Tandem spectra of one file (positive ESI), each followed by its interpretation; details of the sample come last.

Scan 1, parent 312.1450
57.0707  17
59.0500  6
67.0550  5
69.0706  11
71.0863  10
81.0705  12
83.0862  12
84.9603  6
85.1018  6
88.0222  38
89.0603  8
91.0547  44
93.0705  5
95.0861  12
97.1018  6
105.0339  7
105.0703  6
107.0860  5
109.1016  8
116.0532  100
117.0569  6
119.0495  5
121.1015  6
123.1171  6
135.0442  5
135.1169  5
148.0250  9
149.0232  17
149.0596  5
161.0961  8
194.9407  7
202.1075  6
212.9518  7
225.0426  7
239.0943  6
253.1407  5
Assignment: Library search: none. No formula scored well. Low-mass fragments fit 135.1169 C10H15+, 123.1171 C9H15+, 121.1015 C9H13+, 109.1016 C8H13+, 107.0860 C8H11+, 105.0703 C8H9+, 97.1018 C7H13+, 95.0861 C7H11+, 93.0705 C7H9+, 91.0547 C7H7+, 89.0603 C4H9O2+, 85.1018 C6H13+, 83.0862 C6H11+, 81.0705 C6H9+, 71.0863 C5H11+, 69.0706 C5H9+, 67.0550 C5H7+, 59.0500 C3H7O+. Possible markers: 91.0547 (benzyl or tropylium). Eluted at 1131 s.

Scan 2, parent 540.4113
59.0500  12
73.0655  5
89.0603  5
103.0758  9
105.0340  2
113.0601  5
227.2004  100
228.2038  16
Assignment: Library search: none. No formula scored well. Low-mass fragments fit 113.0601 C6H9O2+, 103.0758 C5H11O2+, 73.0655 C4H9O+, 59.0500 C3H7O+. Eluted at 1132 s.

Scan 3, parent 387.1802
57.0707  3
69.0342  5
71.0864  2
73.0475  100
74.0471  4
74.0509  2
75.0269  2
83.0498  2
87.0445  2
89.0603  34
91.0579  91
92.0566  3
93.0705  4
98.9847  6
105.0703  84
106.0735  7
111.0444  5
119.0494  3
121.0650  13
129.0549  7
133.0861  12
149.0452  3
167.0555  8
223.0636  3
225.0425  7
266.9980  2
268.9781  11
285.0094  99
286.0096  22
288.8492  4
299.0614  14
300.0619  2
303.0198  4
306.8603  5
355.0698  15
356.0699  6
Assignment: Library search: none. No formula scored well. Low-mass fragments fit 129.0549 C6H9O3+, 121.0650 C8H9O+, 111.0444 C6H7O2+, 105.0703 C8H9+, 89.0603 C4H9O2+, 69.0342 C4H5O+. Possible markers: 89.0603 (polyethylene glycol unit). Eluted at 1132 s.

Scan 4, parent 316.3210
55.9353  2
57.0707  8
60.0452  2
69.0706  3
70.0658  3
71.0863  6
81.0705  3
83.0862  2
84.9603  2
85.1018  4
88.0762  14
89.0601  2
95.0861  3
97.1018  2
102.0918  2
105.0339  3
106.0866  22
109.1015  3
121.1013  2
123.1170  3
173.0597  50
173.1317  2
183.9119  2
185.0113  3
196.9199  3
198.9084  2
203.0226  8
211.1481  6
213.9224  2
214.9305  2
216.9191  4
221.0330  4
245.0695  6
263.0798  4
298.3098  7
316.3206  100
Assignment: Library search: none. No formula scored well. Low-mass fragments fit 109.1015 C8H13+, 106.0866 C4H12NO2+, 95.0861 C7H11+, 88.0762 C4H10NO+, 85.1018 C6H13+, 81.0705 C6H9+, 71.0863 C5H11+, 70.0658 C4H8N+, 69.0706 C5H9+, 57.0707 C4H9+. Eluted at 1132 s.

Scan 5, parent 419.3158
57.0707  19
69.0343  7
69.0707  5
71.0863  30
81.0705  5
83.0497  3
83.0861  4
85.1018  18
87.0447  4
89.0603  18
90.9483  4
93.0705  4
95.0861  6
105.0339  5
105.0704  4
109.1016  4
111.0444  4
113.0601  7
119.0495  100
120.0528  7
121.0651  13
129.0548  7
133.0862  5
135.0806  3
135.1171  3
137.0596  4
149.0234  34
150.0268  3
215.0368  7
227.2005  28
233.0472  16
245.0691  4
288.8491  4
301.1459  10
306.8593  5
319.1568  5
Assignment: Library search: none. No formula scored well. Low-mass fragments fit 133.0862 C6H13O3+, 129.0548 C6H9O3+, 121.0651 C8H9O+, 113.0601 C6H9O2+, 95.0861 C7H11+, 89.0603 C4H9O2+, 85.1018 C6H13+, 81.0705 C6H9+, 71.0863 C5H11+, 69.0343 C4H5O+. Possible markers: 89.0603 (polyethylene glycol unit). Eluted at 1132 s.

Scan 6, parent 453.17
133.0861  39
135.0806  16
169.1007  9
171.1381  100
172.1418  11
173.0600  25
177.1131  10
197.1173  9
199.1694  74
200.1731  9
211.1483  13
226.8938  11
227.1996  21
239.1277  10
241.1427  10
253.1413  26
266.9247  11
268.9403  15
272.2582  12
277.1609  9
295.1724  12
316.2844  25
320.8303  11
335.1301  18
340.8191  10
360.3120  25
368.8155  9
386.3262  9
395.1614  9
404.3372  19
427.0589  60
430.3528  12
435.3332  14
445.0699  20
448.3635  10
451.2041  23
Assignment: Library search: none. No formula scored well. Low-mass fragments fit 135.0806 C9H11O+, 133.0861 C6H13O3+. Possible markers: 133.0861 (polyethylene glycol unit). Eluted at 1133 s.

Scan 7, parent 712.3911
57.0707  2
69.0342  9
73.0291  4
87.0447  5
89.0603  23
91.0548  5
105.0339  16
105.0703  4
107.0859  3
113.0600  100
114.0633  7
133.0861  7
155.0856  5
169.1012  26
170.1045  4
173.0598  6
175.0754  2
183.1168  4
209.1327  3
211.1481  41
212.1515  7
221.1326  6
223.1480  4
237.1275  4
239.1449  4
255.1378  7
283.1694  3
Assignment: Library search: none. No formula scored well. Low-mass fragments fit 155.0856 C12H11+, 113.0600 C6H9O2+, 89.0603 C4H9O2+, 69.0342 C4H5O+. Possible markers: 89.0603 (polyethylene glycol unit). Eluted at 1133 s.

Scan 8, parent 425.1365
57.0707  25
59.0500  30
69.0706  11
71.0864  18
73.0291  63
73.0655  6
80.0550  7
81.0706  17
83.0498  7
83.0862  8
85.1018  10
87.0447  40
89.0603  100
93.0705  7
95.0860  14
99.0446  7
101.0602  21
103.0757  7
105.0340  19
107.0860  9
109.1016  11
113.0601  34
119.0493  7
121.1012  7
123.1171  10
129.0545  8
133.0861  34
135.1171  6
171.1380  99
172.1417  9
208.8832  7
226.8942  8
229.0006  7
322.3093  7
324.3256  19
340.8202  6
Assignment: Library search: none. No formula scored well. Low-mass fragments fit 135.1171 C10H15+, 133.0861 C6H13O3+, 123.1171 C9H15+, 121.1012 C9H13+, 113.0601 C6H9O2+, 109.1016 C8H13+, 107.0860 C8H11+, 103.0757 C5H11O2+, 101.0602 C5H9O2+, 99.0446 C5H7O2+, 95.0860 C7H11+, 93.0705 C7H9+, 89.0603 C4H9O2+, 87.0447 C4H7O2+, 85.1018 C6H13+, 83.0862 C6H11+, 83.0498 C5H7O+, 81.0706 C6H9+, 73.0655 C4H9O+, 73.0291 C3H5O2+, 71.0864 C5H11+, 69.0706 C5H9+, 59.0500 C3H7O+, 57.0707 C4H9+. Possible markers: 133.0861 (polyethylene glycol unit), 89.0603 (polyethylene glycol unit). Eluted at 1133 s.

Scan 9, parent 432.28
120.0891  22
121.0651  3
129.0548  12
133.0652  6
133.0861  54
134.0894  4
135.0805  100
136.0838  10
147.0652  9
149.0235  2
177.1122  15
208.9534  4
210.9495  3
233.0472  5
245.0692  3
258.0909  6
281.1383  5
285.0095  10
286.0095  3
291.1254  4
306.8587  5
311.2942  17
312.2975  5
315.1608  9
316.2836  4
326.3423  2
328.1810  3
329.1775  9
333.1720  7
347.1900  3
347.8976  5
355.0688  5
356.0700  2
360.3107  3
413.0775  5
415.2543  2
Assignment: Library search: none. No formula scored well. Low-mass fragments fit 129.0548 C6H9O3+. Eluted at 1134 s.

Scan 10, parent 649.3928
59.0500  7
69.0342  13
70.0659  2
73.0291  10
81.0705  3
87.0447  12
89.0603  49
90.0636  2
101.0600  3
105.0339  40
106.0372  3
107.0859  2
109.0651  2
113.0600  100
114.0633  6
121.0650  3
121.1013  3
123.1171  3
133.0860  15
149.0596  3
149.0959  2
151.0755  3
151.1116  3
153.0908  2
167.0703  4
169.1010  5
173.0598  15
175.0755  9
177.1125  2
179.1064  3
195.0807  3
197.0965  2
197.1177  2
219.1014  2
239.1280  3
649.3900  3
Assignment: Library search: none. No formula scored well. Low-mass fragments fit 113.0600 C6H9O2+, 89.0603 C4H9O2+, 87.0447 C4H7O2+, 73.0291 C3H5O2+, 69.0342 C4H5O+, 59.0500 C3H7O+. Possible markers: 89.0603 (polyethylene glycol unit). Eluted at 1134 s.

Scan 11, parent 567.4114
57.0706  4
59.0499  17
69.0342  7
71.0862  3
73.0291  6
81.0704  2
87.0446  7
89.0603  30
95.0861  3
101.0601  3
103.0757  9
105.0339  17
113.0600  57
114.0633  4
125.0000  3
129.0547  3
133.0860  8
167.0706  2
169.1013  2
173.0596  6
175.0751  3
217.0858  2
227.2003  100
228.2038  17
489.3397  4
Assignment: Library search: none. No formula scored well. Low-mass fragments fit 113.0600 C6H9O2+, 103.0757 C5H11O2+, 89.0603 C4H9O2+, 87.0446 C4H7O2+, 73.0291 C3H5O2+, 69.0342 C4H5O+, 59.0499 C3H7O+. Possible markers: 89.0603 (polyethylene glycol unit). Eluted at 1134 s.

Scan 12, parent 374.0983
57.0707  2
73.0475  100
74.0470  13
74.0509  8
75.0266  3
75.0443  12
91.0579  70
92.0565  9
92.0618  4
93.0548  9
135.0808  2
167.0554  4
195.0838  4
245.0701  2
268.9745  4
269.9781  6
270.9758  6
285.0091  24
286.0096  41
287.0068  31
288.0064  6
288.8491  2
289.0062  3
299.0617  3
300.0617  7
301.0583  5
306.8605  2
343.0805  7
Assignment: Likely metal adduct ion. Estimated probability 0.53. Eluted at 1134 s.

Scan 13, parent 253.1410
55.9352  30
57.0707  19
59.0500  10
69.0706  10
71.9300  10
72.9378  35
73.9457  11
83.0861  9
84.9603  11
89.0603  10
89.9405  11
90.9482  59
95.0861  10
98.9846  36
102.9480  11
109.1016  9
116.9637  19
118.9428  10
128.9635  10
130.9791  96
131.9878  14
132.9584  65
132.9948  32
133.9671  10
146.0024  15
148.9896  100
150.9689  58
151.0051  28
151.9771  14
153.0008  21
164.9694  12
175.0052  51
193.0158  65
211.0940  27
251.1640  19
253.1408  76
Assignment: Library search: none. No formula scored well. Low-mass fragments fit 109.1016 C8H13+, 95.0861 C7H11+, 89.0603 C4H9O2+, 83.0861 C6H11+, 69.0706 C5H9+, 59.0500 C3H7O+, 57.0707 C4H9+. Eluted at 1136 s.

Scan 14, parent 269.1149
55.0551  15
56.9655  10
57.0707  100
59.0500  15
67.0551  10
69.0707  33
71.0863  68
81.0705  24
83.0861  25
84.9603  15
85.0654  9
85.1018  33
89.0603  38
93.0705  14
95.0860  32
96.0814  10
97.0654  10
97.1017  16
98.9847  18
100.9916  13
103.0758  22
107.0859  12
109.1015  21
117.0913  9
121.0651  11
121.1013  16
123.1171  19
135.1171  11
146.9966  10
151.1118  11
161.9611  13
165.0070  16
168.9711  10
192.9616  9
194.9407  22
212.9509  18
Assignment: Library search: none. No formula scored well. Low-mass fragments fit 135.1171 C10H15+, 123.1171 C9H15+, 121.1013 C9H13+, 121.0651 C8H9O+, 117.0913 C6H13O2+, 109.1015 C8H13+, 107.0859 C8H11+, 103.0758 C5H11O2+, 97.1017 C7H13+, 97.0654 C6H9O+, 96.0814 C6H10N+, 95.0860 C7H11+, 93.0705 C7H9+, 89.0603 C4H9O2+, 85.1018 C6H13+, 85.0654 C5H9O+, 83.0861 C6H11+, 81.0705 C6H9+, 71.0863 C5H11+, 69.0707 C5H9+, 67.0551 C5H7+, 59.0500 C3H7O+. Possible markers: 89.0603 (polyethylene glycol unit). Eluted at 1136 s.

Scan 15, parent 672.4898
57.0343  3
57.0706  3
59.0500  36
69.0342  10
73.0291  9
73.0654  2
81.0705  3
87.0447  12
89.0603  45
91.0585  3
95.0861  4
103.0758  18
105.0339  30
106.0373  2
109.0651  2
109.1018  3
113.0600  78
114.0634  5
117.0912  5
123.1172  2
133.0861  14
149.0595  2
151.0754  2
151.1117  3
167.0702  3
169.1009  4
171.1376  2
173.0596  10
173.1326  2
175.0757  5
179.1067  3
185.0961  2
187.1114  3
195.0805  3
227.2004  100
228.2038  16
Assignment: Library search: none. No formula scored well. Low-mass fragments fit 133.0861 C6H13O3+, 113.0600 C6H9O2+, 103.0758 C5H11O2+, 89.0603 C4H9O2+, 87.0447 C4H7O2+, 73.0291 C3H5O2+, 69.0342 C4H5O+, 59.0500 C3H7O+. Possible markers: 89.0603 (polyethylene glycol unit). Eluted at 1136 s.

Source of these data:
Organism or sample type: Theonella swinhoei
Acquired on: Q Exactive
Preparation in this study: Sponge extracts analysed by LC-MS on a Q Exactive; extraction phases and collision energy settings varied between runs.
Study: Theonella swinhoei (white chemotype)
